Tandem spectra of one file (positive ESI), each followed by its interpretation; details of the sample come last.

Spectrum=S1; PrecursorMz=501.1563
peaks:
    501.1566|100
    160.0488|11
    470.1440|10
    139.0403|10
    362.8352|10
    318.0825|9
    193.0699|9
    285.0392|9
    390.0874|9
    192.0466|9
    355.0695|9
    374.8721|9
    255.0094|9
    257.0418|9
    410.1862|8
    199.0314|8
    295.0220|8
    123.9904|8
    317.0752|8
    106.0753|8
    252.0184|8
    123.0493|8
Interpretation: Best ion formula, uncertain: C20H30NaO13+. Another ion of the same compound would help confirm this. tR 3.3 min.

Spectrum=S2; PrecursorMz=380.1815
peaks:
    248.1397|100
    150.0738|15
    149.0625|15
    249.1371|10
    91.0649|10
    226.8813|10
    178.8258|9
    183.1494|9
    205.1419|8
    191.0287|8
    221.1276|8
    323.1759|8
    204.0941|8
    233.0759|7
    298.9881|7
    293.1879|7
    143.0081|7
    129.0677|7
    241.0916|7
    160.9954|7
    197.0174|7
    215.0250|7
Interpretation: Best ion formula, uncertain: C18H26N3O6+. tR 4.0 min.
Fragment ions: m/z 143.0081 C4H3N2O4+; m/z 183.1494 C10H19N2O+ (C8H7NO5 lost); m/z 191.0287 C5H7N2O6+ (C13H19N lost); m/z 221.1276 C12H17N2O2+ (C6H9NO4 lost); m/z 233.0759 C8H13N2O6+ (C10H13N lost); m/z 248.1397 C13H18N3O2+ (C5H8O4 lost); m/z 249.1371 C17H17N2+ (CH9NO6 lost)

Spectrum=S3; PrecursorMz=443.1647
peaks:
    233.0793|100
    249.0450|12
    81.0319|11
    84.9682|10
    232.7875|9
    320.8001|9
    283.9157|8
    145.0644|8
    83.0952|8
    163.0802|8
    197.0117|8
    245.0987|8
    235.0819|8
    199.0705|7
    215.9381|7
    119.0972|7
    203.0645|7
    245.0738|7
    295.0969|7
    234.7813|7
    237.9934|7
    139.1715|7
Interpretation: Best ion formula, uncertain: C22H28NaO8+. This scan alone may not settle the call. tR 4.1 min.
Fragment ions: m/z 81.0319 C3H6NaO+; m/z 145.0644 C10H9O+; m/z 233.0793 C11H14NaO4+; m/z 245.0987 C9H18NaO6+ (C13H10O2 lost)

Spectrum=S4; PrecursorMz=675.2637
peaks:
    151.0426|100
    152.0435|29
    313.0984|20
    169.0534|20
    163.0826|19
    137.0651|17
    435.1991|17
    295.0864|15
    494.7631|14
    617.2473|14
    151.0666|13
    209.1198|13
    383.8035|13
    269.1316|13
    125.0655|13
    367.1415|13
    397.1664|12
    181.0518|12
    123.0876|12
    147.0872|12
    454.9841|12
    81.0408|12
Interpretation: Best ion formula, uncertain: C34H43O14+. This scan alone may not settle the call. Some main peaks are unassigned, so the spectrum may be mixed. tR 4.4 min.

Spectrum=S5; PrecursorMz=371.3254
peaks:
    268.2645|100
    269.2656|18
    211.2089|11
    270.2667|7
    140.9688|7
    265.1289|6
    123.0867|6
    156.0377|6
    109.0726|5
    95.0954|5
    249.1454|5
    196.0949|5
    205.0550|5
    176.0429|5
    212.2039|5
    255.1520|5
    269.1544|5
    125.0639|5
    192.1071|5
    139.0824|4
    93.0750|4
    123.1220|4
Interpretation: Best ion formula, uncertain: C21H43N2O3+. tR 6.1 min.
Fragment ions: m/z 268.2645 C17H34NO+ (C4H9NO2 lost)

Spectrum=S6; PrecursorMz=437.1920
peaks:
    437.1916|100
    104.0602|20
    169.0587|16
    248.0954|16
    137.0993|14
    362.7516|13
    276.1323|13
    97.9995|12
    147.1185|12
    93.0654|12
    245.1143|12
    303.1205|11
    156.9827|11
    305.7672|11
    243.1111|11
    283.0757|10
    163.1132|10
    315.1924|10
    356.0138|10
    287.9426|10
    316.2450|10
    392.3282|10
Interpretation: Best ion formula, uncertain: C24H30NaO6+. This scan alone may not settle the call. tR 6.2 min.

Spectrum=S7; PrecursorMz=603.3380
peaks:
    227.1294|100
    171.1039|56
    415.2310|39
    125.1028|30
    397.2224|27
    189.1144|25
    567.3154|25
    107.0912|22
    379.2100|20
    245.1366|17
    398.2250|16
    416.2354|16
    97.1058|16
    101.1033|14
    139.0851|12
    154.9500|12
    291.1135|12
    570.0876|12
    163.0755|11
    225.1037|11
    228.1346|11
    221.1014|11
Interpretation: Composition C30H51O12+; not identified further. This scan alone may not settle the call. Some main peaks are unassigned, so the spectrum may be mixed. tR 6.2 min.

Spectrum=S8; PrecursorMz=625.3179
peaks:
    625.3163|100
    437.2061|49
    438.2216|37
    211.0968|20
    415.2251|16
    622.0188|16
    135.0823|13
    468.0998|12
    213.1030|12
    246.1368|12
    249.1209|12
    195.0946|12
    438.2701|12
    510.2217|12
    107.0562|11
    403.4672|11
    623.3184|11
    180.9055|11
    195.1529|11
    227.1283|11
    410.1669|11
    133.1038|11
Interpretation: Best ion formula, uncertain: C30H50NaO12+. Another ion of the same compound would help confirm this. tR 6.2 min.

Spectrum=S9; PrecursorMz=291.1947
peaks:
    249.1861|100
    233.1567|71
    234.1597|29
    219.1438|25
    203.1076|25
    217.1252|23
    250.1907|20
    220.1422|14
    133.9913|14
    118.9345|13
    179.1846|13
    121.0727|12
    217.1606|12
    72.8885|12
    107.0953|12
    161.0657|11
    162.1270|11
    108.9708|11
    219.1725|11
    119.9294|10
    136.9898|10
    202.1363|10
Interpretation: Best ion formula, uncertain: C18H27O3+. Some main peaks are unassigned, so the spectrum may be mixed. tR 6.8 min.

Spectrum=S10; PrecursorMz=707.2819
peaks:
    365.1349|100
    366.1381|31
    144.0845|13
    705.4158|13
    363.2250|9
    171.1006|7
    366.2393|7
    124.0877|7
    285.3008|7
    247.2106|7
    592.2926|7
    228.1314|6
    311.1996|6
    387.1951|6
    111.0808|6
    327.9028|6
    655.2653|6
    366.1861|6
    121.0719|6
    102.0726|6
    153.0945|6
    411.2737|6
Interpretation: Best ion formula, uncertain: C40H44NaO10+. tR 7.1 min.
Fragment ions: m/z 111.0808 C7H11O+; m/z 171.1006 C9H15O3+; m/z 365.1349 C20H22NaO5+

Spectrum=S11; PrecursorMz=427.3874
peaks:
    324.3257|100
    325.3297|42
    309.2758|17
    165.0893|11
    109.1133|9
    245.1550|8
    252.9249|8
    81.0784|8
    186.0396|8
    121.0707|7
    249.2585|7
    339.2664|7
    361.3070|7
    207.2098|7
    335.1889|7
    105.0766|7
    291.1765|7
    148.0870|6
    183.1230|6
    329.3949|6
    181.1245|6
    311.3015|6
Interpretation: Likely formula C25H50N2O3 ([M+H]+, ion C25H51N2O3+). This scan alone may not settle the call. tR 7.5 min.
Fragment ions: m/z 207.2098 C15H27+; m/z 249.2585 C18H33+ (C7H18N2O3 lost); m/z 324.3257 C21H42NO+ (C4H9NO2 lost)
Possible structures for C25H50N2O3 [M+H]+ (probability): carboxymethyl-dimethyl-[3-(octadecanoylamino)propyl]azanium, CCCCCCCCCCCCCCCCCC(=O)NCCC[N+](C)(C)CC(=O)[O-]: 0.34; CC(C)CCCCCCCCCCCCCCC(=O)NCCC[N+](C)(C)CC(=O)[O-]: 0.05; other: 0.61

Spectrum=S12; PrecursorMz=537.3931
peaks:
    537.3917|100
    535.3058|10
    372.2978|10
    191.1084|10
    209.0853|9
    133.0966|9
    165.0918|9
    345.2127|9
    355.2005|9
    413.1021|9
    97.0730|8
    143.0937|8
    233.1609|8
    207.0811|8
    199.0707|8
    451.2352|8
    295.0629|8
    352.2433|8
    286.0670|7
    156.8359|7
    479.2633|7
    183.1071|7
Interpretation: Best ion formula, uncertain: C35H53O4+. This scan alone may not settle the call. tR 7.7 min.

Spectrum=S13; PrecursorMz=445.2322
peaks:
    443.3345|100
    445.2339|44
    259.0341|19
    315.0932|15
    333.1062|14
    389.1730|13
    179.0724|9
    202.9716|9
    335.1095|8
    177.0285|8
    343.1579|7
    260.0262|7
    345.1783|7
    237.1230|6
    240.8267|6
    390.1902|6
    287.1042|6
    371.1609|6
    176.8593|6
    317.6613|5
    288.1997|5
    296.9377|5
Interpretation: Best ion formula, uncertain: C20H39NaO7P+. This scan alone may not settle the call. tR 8.0 min.

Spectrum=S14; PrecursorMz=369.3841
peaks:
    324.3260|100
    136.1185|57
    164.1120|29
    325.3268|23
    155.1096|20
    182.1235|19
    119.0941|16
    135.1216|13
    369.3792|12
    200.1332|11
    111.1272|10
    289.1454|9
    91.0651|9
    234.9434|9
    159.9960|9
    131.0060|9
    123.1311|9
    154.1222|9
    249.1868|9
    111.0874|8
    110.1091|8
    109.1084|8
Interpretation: Best ion formula, uncertain: C23H49N2O+. Some main peaks are unassigned, so the spectrum may be mixed. tR 8.0 min.

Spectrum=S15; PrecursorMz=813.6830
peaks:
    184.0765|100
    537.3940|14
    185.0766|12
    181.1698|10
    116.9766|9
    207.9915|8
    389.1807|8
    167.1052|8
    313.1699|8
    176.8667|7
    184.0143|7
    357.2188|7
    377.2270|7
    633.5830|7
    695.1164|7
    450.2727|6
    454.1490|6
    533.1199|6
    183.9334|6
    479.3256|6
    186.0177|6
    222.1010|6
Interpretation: Likely formula C47H93N2O6P ([M+H]+, ion C47H94N2O6P+). Likely class: Sphingolipids. tR 8.1 min.
Fragment ions: m/z 181.1698 C11H21N2+; m/z 184.0765 C12H10NO+; m/z 479.3256 C23H48N2O6P+

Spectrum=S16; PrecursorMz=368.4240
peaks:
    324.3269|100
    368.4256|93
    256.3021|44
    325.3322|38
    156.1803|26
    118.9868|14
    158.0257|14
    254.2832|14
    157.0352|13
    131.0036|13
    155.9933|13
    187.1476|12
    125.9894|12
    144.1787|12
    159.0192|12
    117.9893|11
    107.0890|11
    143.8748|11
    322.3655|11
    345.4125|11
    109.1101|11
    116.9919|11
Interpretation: Best ion formula, uncertain: C25H54N+. Some main peaks are unassigned, so the spectrum may be mixed. tR 8.3 min.

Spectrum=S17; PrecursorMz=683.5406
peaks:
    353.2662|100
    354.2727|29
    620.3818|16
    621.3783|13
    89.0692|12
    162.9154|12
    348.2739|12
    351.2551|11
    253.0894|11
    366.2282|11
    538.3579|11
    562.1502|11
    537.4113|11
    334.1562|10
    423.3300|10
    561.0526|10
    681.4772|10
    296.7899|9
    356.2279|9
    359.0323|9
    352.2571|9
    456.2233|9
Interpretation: Best ion formula, uncertain: C38H76NaO8+. This scan alone may not settle the call. tR 8.5 min.
Fragment ions: m/z 351.2551 C21H35O4+; m/z 353.2662 C19H38NaO4+; m/z 423.3300 C22H47O7+; m/z 537.4113 C30H58NaO6+ (C8H18O2 lost)

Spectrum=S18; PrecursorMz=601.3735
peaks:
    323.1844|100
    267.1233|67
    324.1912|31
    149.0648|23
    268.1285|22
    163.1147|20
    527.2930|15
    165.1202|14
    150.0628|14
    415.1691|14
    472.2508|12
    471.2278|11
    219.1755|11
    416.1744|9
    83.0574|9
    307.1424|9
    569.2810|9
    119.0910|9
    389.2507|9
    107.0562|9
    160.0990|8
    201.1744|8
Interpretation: Likely formula C35H52O8 ([M+H]+, ion C35H53O8+). Likely class: Benzene and substituted derivatives. This scan alone may not settle the call. tR 8.6 min.
Fragment ions: m/z 219.1755 C15H23O+; m/z 267.1233 C14H19O5+; m/z 323.1844 C18H27O5+; m/z 324.1912 C18H28O5+•

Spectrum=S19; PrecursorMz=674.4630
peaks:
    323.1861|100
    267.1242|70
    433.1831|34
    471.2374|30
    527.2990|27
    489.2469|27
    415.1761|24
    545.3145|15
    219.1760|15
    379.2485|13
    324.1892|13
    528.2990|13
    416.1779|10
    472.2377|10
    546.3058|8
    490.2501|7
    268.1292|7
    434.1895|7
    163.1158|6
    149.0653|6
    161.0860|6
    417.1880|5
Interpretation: [M+NH4]+ of C39H60O8, probably CC(C)(C)c1cc(CCC(=O)OCC(CO)(CO)COC(=O)CCc2cc(C(C)(C)C)c(O)c(C(C)(C)C)c2)cc(C(C)(C)C)c1O. Likely class: Benzene and substituted derivatives. This scan alone may not settle the call. tR 8.6 min.
Fragment ions: m/z 267.1242 C14H19O5+; m/z 323.1861 C18H27O5+; m/z 379.2485 C22H35O5+; m/z 433.1831 C23H29O8+; m/z 489.2469 C27H37O8+ (C12H27N lost); m/z 546.3058 C30H44NO8+ (C9H20 lost)
Possible structures for C39H60O8 [M+NH4]+ (probability): CC(C)(C)c1cc(CCC(=O)OCC(CO)(CO)COC(=O)CCc2cc(C(C)(C)C)c(O)c(C(C)(C)C)c2)cc(C(C)(C)C)c1O: 0.71; other: 0.29

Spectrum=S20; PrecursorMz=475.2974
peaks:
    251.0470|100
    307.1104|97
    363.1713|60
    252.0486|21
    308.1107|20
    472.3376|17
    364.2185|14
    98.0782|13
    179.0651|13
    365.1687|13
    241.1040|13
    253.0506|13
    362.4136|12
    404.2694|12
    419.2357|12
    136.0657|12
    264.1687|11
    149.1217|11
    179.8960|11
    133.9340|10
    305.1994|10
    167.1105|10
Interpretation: Likely formula C28H43O4P ([M+H]+, ion C28H44O4P+). Likely class: Organic phosphoric acids and derivatives. tR 8.7 min.
Fragment ions: m/z 251.0470 C12H12O4P+; m/z 307.1104 C16H20O4P+ (C12H24 lost); m/z 363.1713 C20H28O4P+ (C8H16 lost); m/z 419.2357 C24H36O4P+ (C4H8 lost)
Possible structures for C28H43O4P [M+H]+ (probability): CC(C)(C)CC(C)(C)c1ccc(OP(=O)(O)Oc2ccc(C(C)(C)CC(C)(C)C)cc2)cc1: 0.20; bis(2,4-ditert-butylphenyl) hydrogen phosphate, CC(C)(C)c1ccc(OP(=O)(O)Oc2ccc(C(C)(C)C)cc2C(C)(C)C)c(C(C)(C)C)c1: 0.09; bis(4-octylphenyl) hydrogen phosphate, CCCCCCCCc1ccc(OP(=O)(O)Oc2ccc(CCCCCCCC)cc2)cc1: 0.07; bis(4-tert-butylphenyl) 2-ethylhexyl phosphate, CCCCC(CC)COP(=O)(Oc1ccc(C(C)(C)C)cc1)Oc1ccc(C(C)(C)C)cc1: 0.06; other: 0.58

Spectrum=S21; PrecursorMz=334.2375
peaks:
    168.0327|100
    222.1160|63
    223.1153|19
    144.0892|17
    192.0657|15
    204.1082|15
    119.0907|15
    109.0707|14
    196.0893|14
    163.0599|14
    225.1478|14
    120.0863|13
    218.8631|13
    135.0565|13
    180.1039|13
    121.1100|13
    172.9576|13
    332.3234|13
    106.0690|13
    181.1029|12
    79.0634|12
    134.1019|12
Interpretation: Best ion formula, uncertain: C20H32NO3+. Some main peaks are unassigned, so the spectrum may be mixed. tR 8.8 min.

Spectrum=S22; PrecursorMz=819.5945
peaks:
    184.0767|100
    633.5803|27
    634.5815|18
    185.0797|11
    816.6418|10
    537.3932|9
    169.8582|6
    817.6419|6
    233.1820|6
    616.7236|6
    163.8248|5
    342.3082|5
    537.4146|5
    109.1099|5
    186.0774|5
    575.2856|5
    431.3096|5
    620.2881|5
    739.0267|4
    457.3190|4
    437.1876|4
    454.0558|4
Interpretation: Tentatively the lipid PS 38:1 (C44H84NO10P, [M+H]+). What was isolated is the M+1 isotope of that ion. tR 8.9 min.

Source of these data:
Organism or sample type: Mus musculus
Mass spectrometer: maXis
Preparation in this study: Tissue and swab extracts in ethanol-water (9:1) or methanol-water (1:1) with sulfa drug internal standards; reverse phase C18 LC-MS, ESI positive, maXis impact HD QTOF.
Health: healthy
Sex: female
Method: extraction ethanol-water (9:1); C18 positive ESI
Extract: ethanol-water (9:1)
Genotype: germ free
Study: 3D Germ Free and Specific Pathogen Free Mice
